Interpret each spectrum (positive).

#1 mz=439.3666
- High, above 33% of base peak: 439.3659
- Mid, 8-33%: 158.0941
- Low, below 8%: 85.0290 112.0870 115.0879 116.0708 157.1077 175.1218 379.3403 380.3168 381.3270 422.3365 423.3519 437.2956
Likely the lipid FA 18:1 amide of arginine (C24H46N4O3, [M+H]+). Retention time: 7.6 min.
Peaks:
- 85.0290 C4H5O2+
- 112.0870 C5H10N3+
- 115.0879 C5H11N2O+
- 116.0708 C5H10NO2+
- 157.1077 C6H13N4O+
- 158.0941 C6H12N3O2+
- 380.3168 C23H42NO3+ (loss of CH5N3)
- 381.3270 C21H41N4O2+ (loss of C3H6O)
- 422.3365 C24H44N3O3+ (loss of NH3)
- 439.3659 precursor

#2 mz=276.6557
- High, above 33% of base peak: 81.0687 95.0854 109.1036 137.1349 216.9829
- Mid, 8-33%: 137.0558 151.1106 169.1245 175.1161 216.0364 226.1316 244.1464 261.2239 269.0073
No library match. No formula scored well. Retention time: 7.6 min.

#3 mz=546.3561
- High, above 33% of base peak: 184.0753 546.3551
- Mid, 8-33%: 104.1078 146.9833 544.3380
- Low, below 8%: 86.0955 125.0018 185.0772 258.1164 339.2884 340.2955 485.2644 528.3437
Likely the lipid LPC 20:3 (C28H52NO7P, [M+H]+). Retention time: 7.6 min.
Peaks:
- 104.1078 C5H14NO+
- 125.0018 C2H6O4P+
- 146.9833 C4H4O4P+
- 339.2884 C21H39O3+
- 528.3437 C28H51NO6P+ (loss of H2O)
- 546.3551 precursor

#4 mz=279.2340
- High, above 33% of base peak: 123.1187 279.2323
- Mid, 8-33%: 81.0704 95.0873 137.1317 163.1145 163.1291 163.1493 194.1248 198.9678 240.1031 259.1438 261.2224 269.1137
A weak lead: FA 18:3, C18H30O2, [M+H]+. Retention time: 7.6 min.

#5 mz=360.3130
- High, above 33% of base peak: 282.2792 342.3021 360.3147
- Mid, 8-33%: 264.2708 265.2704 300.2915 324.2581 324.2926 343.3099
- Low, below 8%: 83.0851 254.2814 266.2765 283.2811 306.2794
A weak lead: Cer 20:0;O3, C20H41NO4, [M+H]+. Retention time: 7.7 min.
Peaks:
- 83.0851 C6H11+
- 264.2708 C18H34N+ (loss of C2H8O4)
- 282.2792 C18H36NO+ (loss of C2H6O3)
- 300.2915 C18H38NO2+ (loss of C2H4O2)
- 306.2794 C20H36NO+ (loss of 3 H2O)
- 324.2926 C20H38NO2+ (loss of 2 H2O)
- 342.3021 C20H40NO3+ (loss of H2O)
- 360.3147 precursor

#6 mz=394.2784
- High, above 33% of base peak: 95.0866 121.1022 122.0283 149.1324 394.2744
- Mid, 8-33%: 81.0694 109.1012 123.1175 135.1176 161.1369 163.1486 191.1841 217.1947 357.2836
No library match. Formula candidates: C23H40NO2S+, score 0.48; C21H41NNaO2S+, score 0.08. Small ions: 95.0866 C7H11+. Retention time: 7.7 min.

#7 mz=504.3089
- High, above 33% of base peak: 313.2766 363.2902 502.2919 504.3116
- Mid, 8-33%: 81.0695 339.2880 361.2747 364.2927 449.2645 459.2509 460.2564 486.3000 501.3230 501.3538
Best ion formula, uncertain: C25H47NO7P+. Retention time: 7.7 min.
Peaks:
- 81.0695 C6H9+
- 313.2766 C19H37O3+ (loss of C6H10NO4P)
- 339.2880 C21H39O3+ (loss of C4H8NO4P)
- 361.2747 C23H37O3+ (loss of C2H10NO4P)
- 363.2902 C23H39O3+ (loss of C2H8NO4P)
- 449.2645 C22H42O7P+ (loss of C3H5N)
- 459.2509 C23H40O7P+ (loss of C2H7N)
- 486.3000 C25H45NO6P+ (loss of H2O)
- 504.3116 precursor

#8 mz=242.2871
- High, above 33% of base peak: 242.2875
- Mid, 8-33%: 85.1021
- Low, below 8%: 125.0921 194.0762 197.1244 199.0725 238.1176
Best ion formula, uncertain: C16H36N+. Retention time: 7.8 min.
Peaks:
- 85.1021 C6H13+ (loss of C10H23N)
- 242.2875 precursor

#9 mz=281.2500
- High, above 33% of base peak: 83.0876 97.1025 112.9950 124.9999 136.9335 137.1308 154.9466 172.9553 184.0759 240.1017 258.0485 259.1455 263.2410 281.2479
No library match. No formula scored well. Losses from the precursor: H2O to 263.2410. Small ions: 97.1025 C7H13+, 83.0876 C6H11+. Retention time: 7.8 min.

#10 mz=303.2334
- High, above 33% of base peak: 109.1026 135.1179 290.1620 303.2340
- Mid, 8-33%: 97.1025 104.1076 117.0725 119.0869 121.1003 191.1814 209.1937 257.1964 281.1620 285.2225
Best ion formula, uncertain: C20H31O2+. Retention time: 7.8 min.

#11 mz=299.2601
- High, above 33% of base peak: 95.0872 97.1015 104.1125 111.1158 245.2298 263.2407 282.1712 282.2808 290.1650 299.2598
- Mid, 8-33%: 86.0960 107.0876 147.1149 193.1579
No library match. No formula scored well. Losses from the precursor: 2 H2O to 263.2407, 3 H2O to 245.2298. Small ions: 111.1158 C8H15+, 97.1015 C7H13+, 95.0872 C7H11+, 86.0960 C5H12N+. Retention time: 7.8 min.

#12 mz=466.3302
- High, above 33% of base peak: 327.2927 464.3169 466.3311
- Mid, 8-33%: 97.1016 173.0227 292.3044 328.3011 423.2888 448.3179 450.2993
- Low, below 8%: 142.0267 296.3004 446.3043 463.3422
Likely the lipid LPE O-18:1 (C23H48NO6P, [M+H]+). Retention time: 7.9 min.
Peaks:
- 97.1016 C7H13+
- 142.0267 C2H9NO4P+
- 292.3044 C20H38N+ (loss of C3H11O6P)
- 327.2927 C20H39O3+ (loss of C3H10NO3P)
- 423.2888 C21H44O6P+ (loss of C2H5N)
- 448.3179 C23H47NO5P+ (loss of H2O)
- 450.2993 C22H45NO6P+ (loss of CH4)
- 466.3311 precursor

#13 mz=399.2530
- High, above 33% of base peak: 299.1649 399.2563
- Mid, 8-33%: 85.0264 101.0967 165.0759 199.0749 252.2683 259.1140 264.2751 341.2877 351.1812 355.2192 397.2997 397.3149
Tentatively Tri(butoxyethyl)phosphate, CCCCOCCOP(=O)(OCCOCCCC)OCCOCCCC (C18H39O7P, [M+H]+). Likely class: Organic phosphoric acids and derivatives. Retention time: 7.9 min.
Possible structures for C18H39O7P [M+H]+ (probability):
- Tri(butoxyethyl)phosphate, CCCCOCCOP(=O)(OCCOCCCC)OCCOCCCC, p=73%
- tris[1-(2-methylpropoxy)ethyl] phosphate, CC(C)COC(C)OP(=O)(OC(C)OCC(C)C)OC(C)OCC(C)C, p=4%
- something else, p=23%
Peaks:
- 101.0967 C6H13O+
- 299.1649 C12H28O6P+ (loss of C6H12O)
- 399.2563 precursor

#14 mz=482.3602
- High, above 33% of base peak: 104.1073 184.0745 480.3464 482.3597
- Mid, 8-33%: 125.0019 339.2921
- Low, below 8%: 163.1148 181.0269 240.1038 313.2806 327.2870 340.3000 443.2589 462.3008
The ion is C24H53NO6P+. Likely class: Glycerophospholipids. Retention time: 8.0 min.
Peaks:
- 104.1073 C5H14NO+
- 125.0019 C2H6O4P+
- 181.0269 C5H10O5P+
- 339.2921 C21H39O3+ (loss of C3H14NO3P)
- 482.3597 precursor

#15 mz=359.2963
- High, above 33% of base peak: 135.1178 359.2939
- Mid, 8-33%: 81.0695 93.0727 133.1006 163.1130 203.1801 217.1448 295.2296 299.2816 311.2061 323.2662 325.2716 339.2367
Best ion formula, uncertain: C24H39O2+. Retention time: 8.1 min.

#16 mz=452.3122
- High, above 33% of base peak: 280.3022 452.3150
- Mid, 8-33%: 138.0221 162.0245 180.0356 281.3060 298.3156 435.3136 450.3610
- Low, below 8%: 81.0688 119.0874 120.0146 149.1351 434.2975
C22H47NO6P+; most likely C22H46NO6P as [M+H]+. No structure assigned. Retention time: 8.2 min.
Peaks:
- 81.0688 C6H9+
- 119.0874 C9H11+
- 149.1351 C11H17+
- 280.3022 C19H38N+ (loss of C3H9O6P)
- 452.3150 precursor

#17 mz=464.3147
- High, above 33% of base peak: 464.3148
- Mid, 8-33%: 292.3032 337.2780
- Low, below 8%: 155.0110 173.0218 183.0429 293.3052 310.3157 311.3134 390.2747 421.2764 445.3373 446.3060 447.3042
C23H47NO6P+; most likely C23H46NO6P as [M+H]+. No structure assigned. Likely class: Glycerophospholipids. Retention time: 8.2 min.
Peaks:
- 155.0110 C3H8O5P+
- 173.0218 C3H10O6P+
- 292.3032 C20H38N+ (loss of C3H9O6P)
- 310.3157 C20H40NO+ (loss of C3H7O5P)
- 337.2780 C21H37O3+ (loss of C2H10NO3P)
- 390.2747 C20H41NO4P+ (loss of C3H6O2)
- 421.2764 C21H42O6P+ (loss of C2H5N)
- 446.3060 C23H45NO5P+ (loss of H2O)
- 464.3148 precursor

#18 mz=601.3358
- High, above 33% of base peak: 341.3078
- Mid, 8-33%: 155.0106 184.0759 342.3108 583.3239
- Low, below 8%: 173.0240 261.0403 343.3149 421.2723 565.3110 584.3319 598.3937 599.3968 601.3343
Likely the lipid LPI 18:0 (C27H53O12P, [M+H]+). Retention time: 8.2 min.
Peaks:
- 155.0106 C3H8O5P+
- 341.3078 C21H41O3+
- 421.2723 C21H42O6P+ (loss of C6H12O6)
- 583.3239 C27H52O11P+ (loss of H2O)
- 601.3343 precursor

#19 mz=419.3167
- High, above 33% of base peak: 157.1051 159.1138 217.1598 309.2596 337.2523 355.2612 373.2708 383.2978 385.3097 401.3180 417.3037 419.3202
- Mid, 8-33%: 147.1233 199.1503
Best ion formula, uncertain: C26H43O4+. Retention time: 8.2 min.

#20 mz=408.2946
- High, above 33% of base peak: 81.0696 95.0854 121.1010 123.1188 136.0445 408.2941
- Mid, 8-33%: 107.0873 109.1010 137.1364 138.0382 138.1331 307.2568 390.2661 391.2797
C24H42NO2S+; most likely C24H41NO2S as [M+H]+. No structure assigned. Likely class: Prenol lipids. This scan alone may not settle the call. Retention time: 8.2 min.
Possible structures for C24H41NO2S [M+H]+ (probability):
- COC(=O)C(N)CSCC=C(C)CCC=C(C)CCC=C(C)CCC=C(C)C, p=26%
- COC(=O)C(CS)NCC=C(C)CCC=C(C)CCC=C(C)CCC=C(C)C, p=4%
- COC(=O)C(N)CSC(C=C(C)CCC=C(C)C)CC=C(C)CCC=C(C)C, p=3%
- something else, p=67%
Peaks:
- 81.0696 C6H9+
- 95.0854 C7H11+
- 107.0873 C8H11+
- 109.1010 C8H13+
- 121.1010 C9H13+
- 123.1188 C9H15+
- 136.0445 C4H10NO2S+
- 138.0382 C7H8NS+
- 408.2941 precursor

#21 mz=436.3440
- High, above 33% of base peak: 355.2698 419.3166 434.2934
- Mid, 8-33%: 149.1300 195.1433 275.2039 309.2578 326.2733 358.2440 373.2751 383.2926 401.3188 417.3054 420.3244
Best ion formula, uncertain: C26H46NO4+. Retention time: 8.2 min.
Peaks:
- 275.2039 C18H27O2+ (loss of C8H19NO2)
- 309.2578 C23H33+ (loss of C3H13NO4)
- 326.2733 C19H36NO3+ (loss of C7H10O)
- 373.2751 C24H37O3+ (loss of C2H9NO)
- 383.2926 C26H39O2+ (loss of 2 H2O + NH3)
- 419.3166 C26H43O4+ (loss of NH3)

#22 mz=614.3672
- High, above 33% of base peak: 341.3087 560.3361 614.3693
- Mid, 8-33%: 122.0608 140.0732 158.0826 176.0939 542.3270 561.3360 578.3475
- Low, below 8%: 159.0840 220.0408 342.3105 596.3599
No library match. Formula candidates: C30H52N3O10+, score 0.24. Losses from the precursor: 2 H2O to 578.3475, 3 H2O to 560.3361. Small ions: 140.0732 C7H10NO2+. Retention time: 8.2 min.

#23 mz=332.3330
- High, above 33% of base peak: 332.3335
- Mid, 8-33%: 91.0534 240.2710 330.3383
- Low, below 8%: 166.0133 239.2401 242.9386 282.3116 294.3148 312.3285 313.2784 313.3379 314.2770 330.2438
Best ion formula, uncertain: C23H42N+. Retention time: 8.3 min.

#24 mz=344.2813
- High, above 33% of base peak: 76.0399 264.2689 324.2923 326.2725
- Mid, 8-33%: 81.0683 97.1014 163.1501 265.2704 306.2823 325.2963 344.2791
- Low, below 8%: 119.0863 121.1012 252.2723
The ion is C19H38NO4+. This scan alone may not settle the call. Retention time: 8.3 min.
Peaks:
- 76.0399 C2H6NO2+
- 97.1014 C7H13+
- 119.0863 C9H11+
- 121.1012 C9H13+
- 163.1501 C12H19+ (loss of C7H19NO4)
- 252.2723 C17H34N+ (loss of C2H4O4)
- 264.2689 C18H34N+ (loss of CH4O4)
- 326.2725 C19H36NO3+ (loss of H2O)
- 344.2791 precursor

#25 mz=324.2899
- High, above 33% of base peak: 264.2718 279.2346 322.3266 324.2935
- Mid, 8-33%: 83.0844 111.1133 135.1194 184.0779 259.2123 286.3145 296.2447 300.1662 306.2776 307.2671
Best ion formula, uncertain: C20H38NO2+. Retention time: 8.3 min.
Peaks:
- 83.0844 C6H11+
- 135.1194 C10H15+ (loss of C10H23NO2)
- 264.2718 C18H34N+ (loss of C2H4O2)
- 279.2346 C18H31O2+ (loss of C2H7N)
- 306.2776 C20H36NO+ (loss of H2O)
- 307.2671 C20H35O2+ (loss of NH3)
- 324.2935 precursor

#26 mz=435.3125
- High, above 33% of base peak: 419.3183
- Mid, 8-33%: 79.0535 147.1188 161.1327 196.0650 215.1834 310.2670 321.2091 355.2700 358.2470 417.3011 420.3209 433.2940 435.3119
Best ion formula, uncertain: C26H43O5+. Retention time: 8.3 min.

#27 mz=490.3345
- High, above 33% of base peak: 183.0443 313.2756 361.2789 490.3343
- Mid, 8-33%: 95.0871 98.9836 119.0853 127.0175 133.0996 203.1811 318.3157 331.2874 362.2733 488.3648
A weak lead: LPE O-20:3, C25H48NO6P, [M+H]+. This scan alone may not settle the call. Retention time: 8.3 min.
Peaks:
- 95.0871 C7H11+
- 98.9836 H4O4P+
- 119.0853 C9H11+
- 203.1811 C15H23+
- 313.2756 C19H37O3+ (loss of C6H12NO3P)
- 318.3157 C22H40N+ (loss of C3H9O6P)
- 361.2789 C23H37O3+ (loss of C2H12NO3P)
- 362.2733 C22H36NO3+ (loss of C3H13O3P)
- 490.3343 precursor

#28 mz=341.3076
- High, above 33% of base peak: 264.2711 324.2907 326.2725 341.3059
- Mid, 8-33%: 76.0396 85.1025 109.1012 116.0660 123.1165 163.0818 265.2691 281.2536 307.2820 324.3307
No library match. No formula scored well. Small ions: 85.1025 C6H13+, 76.0396 C2H6NO2+. Retention time: 8.4 min.

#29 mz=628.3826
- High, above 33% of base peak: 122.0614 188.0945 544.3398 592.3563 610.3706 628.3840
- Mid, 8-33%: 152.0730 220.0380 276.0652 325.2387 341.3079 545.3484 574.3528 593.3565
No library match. Formula candidates: C31H54N3O10+, score 0.28. Losses from the precursor: H2O to 610.3706, 3 H2O to 574.3528. Retention time: 8.4 min.

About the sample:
Source: Mus musculus
MS platform: maXis
Preparation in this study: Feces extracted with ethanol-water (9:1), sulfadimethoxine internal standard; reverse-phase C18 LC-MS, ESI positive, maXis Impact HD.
Genotype: Cd8a knockout
Method: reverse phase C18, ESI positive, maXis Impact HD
Strain: C57Bl/6
Health: NASH, HCC, CD8KO
Treatment: high-fat diet
Material: feces
Antibiotics: none
Extract: ethanol-water (9:1)
Time: 11 months
Project: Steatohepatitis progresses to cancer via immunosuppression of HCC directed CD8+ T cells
